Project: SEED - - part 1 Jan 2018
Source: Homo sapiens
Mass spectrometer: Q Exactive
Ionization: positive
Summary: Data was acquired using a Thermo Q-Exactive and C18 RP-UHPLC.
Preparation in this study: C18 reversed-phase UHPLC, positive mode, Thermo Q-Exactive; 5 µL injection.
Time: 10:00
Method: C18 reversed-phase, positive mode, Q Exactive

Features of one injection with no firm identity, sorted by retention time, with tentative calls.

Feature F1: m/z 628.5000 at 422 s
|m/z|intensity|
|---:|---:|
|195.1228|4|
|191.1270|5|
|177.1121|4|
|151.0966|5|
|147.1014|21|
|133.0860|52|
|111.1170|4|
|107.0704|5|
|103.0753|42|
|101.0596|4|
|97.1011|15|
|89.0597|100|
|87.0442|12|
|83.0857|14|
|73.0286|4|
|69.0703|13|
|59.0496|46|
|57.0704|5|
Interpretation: Likely formula C32H66O10 ([M+NH4]+, ion C32H70NO10+). Estimated probability 0.75.
Peaks: m/z 57.0704 C4H9+ | m/z 59.0496 C3H7O+ | m/z 69.0703 C5H9+ | m/z 83.0857 C6H11+ | m/z 87.0442 C4H7O2+ | m/z 89.0597 C4H9O2+ | m/z 97.1011 C7H13+ | m/z 101.0596 C5H9O2+ | m/z 103.0753 C5H11O2+ | m/z 107.0704 C4H11O3+ | m/z 133.0860 C6H13O3+ | m/z 147.1014 C7H15O3+ | m/z 151.0966 C6H15O4+ | m/z 177.1121 C8H17O4+ | m/z 191.1270 C9H19O4+
Possible structures for C32H66O10 [M+NH4]+ (probability): CCCCCCCCCCCCCCOCCOCCOCCOCCOCCOCCOCCOCCOCCO, p=0.21 | none of these, p=0.79

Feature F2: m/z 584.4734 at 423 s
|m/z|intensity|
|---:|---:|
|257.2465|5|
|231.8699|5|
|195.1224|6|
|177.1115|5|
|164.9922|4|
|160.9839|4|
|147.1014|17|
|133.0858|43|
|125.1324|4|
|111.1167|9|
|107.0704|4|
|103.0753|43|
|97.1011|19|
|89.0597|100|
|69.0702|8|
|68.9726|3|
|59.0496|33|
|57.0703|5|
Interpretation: Tentatively CCCCCCCCCCCCCCOCCOCCOCCOCCOCCOCCOCCOCCO or a related isomer (C30H62O9, [M+NH4]+). Estimated probability 0.50.
Peaks: m/z 57.0703 C4H9+ | m/z 59.0496 C3H7O+ | m/z 69.0702 C5H9+ | m/z 89.0597 C4H9O2+ | m/z 97.1011 C7H13+ | m/z 103.0753 C5H11O2+ | m/z 107.0704 C4H11O3+ | m/z 111.1167 C8H15+ | m/z 125.1324 C9H17+ | m/z 133.0858 C6H13O3+ | m/z 147.1014 C7H15O3+ | m/z 177.1115 C8H17O4+ | m/z 195.1224 C8H19O5+ | m/z 257.2465 C16H33O2+
Possible structures for C30H62O9 [M+NH4]+ (probability): CCCCCCCCCCCCCCOCCOCCOCCOCCOCCOCCOCCOCCO, p=0.35 | CCCCCCCCOCCOCCOCCOCCOCCOCCOCCOCCOCCCCCC, p=0.04 | CCCCCCCOCCOCCOCCOCCOCCOCCOCCOCCOCCCCCCC, p=0.03 | none of these, p=0.58

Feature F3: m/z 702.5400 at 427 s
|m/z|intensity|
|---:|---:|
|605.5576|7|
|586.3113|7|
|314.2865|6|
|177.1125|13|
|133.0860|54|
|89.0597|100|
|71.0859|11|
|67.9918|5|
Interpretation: Best ion formula, uncertain: C35H76NO12+. Estimated probability 0.58.
Peaks: m/z 71.0859 C5H11+ | m/z 89.0597 C4H9O2+ | m/z 133.0860 C6H13O3+ | m/z 177.1125 C8H17O4+
Possible structures for C35H72O12 [M+NH4]+ (probability): CCCCCCCCCCCCCOCCOCCOCCOCCOCCOCCOCCOCCOCCOCCOCCO, p=0.41 | none of these, p=0.59

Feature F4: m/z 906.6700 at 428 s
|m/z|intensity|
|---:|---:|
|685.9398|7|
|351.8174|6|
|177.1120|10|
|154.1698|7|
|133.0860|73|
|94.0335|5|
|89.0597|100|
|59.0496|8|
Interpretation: Likely formula C45H92O16 ([M+NH4]+, ion C45H96NO16+). Estimated probability 0.86.
Peaks: m/z 59.0496 C3H7O+ | m/z 89.0597 C4H9O2+ | m/z 133.0860 C6H13O3+ | m/z 177.1120 C8H17O4+
Possible structures for C45H92O16 [M+NH4]+ (probability): CCCCCCCCCCCCCCCOCCOCCOCCOCCOCCOCCOCCOCCOCCOCCOCCOCCOCCOCCOCCO, p=0.22 | none of these, p=0.78

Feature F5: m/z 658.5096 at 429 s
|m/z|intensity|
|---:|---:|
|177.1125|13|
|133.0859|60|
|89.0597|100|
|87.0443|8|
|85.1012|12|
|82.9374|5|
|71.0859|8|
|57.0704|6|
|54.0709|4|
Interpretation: Likely formula C33H68O11 ([M+NH4]+, ion C33H72NO11+). Estimated probability 0.77.
Peaks: m/z 57.0704 C4H9+ | m/z 71.0859 C5H11+ | m/z 85.1012 C6H13+ | m/z 87.0443 C4H7O2+ | m/z 89.0597 C4H9O2+ | m/z 133.0859 C6H13O3+ | m/z 177.1125 C8H17O4+
Possible structures for C33H68O11 [M+NH4]+ (probability): C13-Alcohol-10-ethoxylate, CCCCCCCCCCCCCOCCOCCOCCOCCOCCOCCOCCOCCOCCOCCO, p=0.23 | CCCCCCCCCCCC(C)OCCOCCOCCOCCOCCOCCOCCOCCOCCOCCO, p=0.20 | CC(C)CCCCCCCCCCOCCOCCOCCOCCOCCOCCOCCOCCOCCOCCO, p=0.05 | none of these, p=0.52

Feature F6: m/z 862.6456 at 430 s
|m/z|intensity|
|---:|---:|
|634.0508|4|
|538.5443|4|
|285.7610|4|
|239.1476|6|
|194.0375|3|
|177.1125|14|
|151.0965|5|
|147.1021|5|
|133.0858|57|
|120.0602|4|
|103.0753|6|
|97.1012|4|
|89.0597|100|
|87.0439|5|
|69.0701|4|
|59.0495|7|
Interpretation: Likely formula C43H88O15 ([M+NH4]+, ion C43H92NO15+). Estimated probability 0.89.
Peaks: m/z 59.0495 C3H7O+ | m/z 69.0701 C5H9+ | m/z 87.0439 C4H7O2+ | m/z 89.0597 C4H9O2+ | m/z 103.0753 C5H11O2+ | m/z 133.0858 C6H13O3+ | m/z 147.1021 C7H15O3+ | m/z 151.0965 C6H15O4+ | m/z 177.1125 C8H17O4+
Possible structures for C43H88O15 [M+NH4]+ (probability): CCCCCCCCCCCCCCCOCCOCCOCCOCCOCCOCCOCCOCCOCCOCCOCCOCCOCCOCCO, p=0.30 | none of these, p=0.70

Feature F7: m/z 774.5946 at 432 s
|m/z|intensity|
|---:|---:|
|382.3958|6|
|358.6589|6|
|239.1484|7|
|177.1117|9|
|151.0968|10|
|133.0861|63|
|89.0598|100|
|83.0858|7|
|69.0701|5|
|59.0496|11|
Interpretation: Tentatively CCCCCCCCCCCCCCCOCCOCCOCCOCCOCCOCCOCCOCCOCCOCCOCCOCCO or a related isomer (C39H80O13, [M+NH4]+). Estimated probability 0.51.
Peaks: m/z 59.0496 C3H7O+ | m/z 69.0701 C5H9+ | m/z 83.0858 C6H11+ | m/z 89.0598 C4H9O2+ | m/z 133.0861 C6H13O3+ | m/z 151.0968 C6H15O4+ | m/z 177.1117 C8H17O4+ | m/z 239.1484 C10H23O6+
Possible structures for C39H80O13 [M+NH4]+ (probability): CCCCCCCCCCCCCCCOCCOCCOCCOCCOCCOCCOCCOCCOCCOCCOCCOCCO, p=0.28 | none of these, p=0.72

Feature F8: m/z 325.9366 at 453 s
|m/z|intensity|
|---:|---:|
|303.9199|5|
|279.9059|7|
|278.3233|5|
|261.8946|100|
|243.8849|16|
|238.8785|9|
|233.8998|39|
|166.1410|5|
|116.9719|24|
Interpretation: Likely inorganic or metal-containing ion. Estimated probability 0.80.

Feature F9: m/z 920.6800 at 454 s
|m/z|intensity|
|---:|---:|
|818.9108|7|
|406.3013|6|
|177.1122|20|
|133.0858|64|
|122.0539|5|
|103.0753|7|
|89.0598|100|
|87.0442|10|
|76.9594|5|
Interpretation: Small ions: 89.0598 C4H9O2+, 87.0442 C4H7O2+. Commonly read as 89.0598 (polyethylene glycol unit), though other structures fit.

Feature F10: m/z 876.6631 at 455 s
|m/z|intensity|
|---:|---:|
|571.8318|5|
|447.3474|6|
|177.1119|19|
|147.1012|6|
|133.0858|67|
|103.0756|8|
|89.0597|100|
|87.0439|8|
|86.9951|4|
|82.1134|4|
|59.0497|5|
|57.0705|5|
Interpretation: Tentatively CCCCCCCCCCCCCCCCOCCOCCOCCOCCOCCOCCOCCOCCOCCOCCOCCOCCOCCOCCO or a related isomer (C44H90O15, [M+NH4]+). Estimated probability 0.51.
Peaks: m/z 57.0705 C4H9+ | m/z 59.0497 C3H7O+ | m/z 87.0439 C4H7O2+ | m/z 89.0597 C4H9O2+ | m/z 103.0756 C5H11O2+ | m/z 133.0858 C6H13O3+ | m/z 147.1012 C7H15O3+ | m/z 177.1119 C8H17O4+ | m/z 447.3474 C28H47O4+
Possible structures for C44H90O15 [M+NH4]+ (probability): CCCCCCCCCCCCCCCCOCCOCCOCCOCCOCCOCCOCCOCCOCCOCCOCCOCCOCCOCCO, p=0.43 | none of these, p=0.57

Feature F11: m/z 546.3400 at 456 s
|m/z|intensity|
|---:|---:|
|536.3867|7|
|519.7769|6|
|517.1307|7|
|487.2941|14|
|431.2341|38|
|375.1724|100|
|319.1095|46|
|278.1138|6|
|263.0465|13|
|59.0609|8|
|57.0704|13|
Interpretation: Small ions: 59.0609 C2H7N2+, 57.0704 C4H9+.

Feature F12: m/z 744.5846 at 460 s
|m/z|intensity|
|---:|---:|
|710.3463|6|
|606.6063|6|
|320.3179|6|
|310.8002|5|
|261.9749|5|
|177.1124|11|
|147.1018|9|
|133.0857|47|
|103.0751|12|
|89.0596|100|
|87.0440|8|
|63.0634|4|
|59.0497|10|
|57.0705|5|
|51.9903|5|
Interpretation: Tentatively CCCCCCCCCCCCCCCCOCCOCCOCCOCCOCCOCCOCCOCCOCCOCCOCCO or a related isomer (C38H78O12, [M+NH4]+). Estimated probability 0.52.
Peaks: m/z 57.0705 C4H9+ | m/z 59.0497 C3H7O+ | m/z 87.0440 C4H7O2+ | m/z 89.0596 C4H9O2+ | m/z 103.0751 C5H11O2+ | m/z 133.0857 C6H13O3+ | m/z 147.1018 C7H15O3+ | m/z 177.1124 C8H17O4+
Possible structures for C38H78O12 [M+NH4]+ (probability): CCCCCCCCCCCCCCCCOCCOCCOCCOCCOCCOCCOCCOCCOCCOCCOCCO, p=0.36 | none of these, p=0.64

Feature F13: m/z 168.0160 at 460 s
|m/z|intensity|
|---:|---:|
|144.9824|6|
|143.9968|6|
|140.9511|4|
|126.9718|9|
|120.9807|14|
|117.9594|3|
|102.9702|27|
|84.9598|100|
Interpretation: Likely inorganic or metal-containing ion. Estimated probability 0.80.

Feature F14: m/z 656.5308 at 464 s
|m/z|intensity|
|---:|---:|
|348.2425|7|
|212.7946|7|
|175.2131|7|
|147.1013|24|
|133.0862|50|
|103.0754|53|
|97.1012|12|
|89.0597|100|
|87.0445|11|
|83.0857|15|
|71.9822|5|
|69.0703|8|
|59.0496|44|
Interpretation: Tentatively CCCCCCCCCCCCCCCCOCCOCCOCCOCCOCCOCCOCCOCCOCCO or a related isomer (C34H70O10, [M+NH4]+). Estimated probability 0.51.
Peaks: m/z 59.0496 C3H7O+ | m/z 69.0703 C5H9+ | m/z 83.0857 C6H11+ | m/z 87.0445 C4H7O2+ | m/z 97.1012 C7H13+ | m/z 103.0754 C5H11O2+ | m/z 147.1013 C7H15O3+
Possible structures for C34H70O10 [M+NH4]+ (probability): CCCCCCCCCCCCCCCCOCCOCCOCCOCCOCCOCCOCCOCCOCCO, p=0.36 | CCCCCCCCOCCOCCOCCOCCOCCOCCOCCOCCOCCOCCCCCCCC, p=0.08 | none of these, p=0.56

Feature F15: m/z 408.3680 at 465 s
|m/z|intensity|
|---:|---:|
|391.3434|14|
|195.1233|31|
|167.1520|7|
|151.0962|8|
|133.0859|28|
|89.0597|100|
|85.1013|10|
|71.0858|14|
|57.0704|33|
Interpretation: Tentatively 2-[2-[2-(2-tetradecoxyethoxy)ethoxy]ethoxy]ethanol, CCCCCCCCCCCCCCOCCOCCOCCOCCO or a related isomer (C22H46O5, [M+NH4]+). Class: Organooxygen compounds. Estimated probability 0.69.
Peaks: m/z 57.0704 C4H9+ | m/z 71.0858 C5H11+ | m/z 85.1013 C6H13+ | m/z 151.0962 C6H15O4+ | m/z 195.1233 C8H19O5+ | m/z 391.3434 C22H47O5+ loss of NH3
Possible structures for C22H46O5 [M+NH4]+ (probability): 2-[2-[2-(2-tetradecoxyethoxy)ethoxy]ethoxy]ethanol, CCCCCCCCCCCCCCOCCOCCOCCOCCO, p=0.69 | none of these, p=0.31
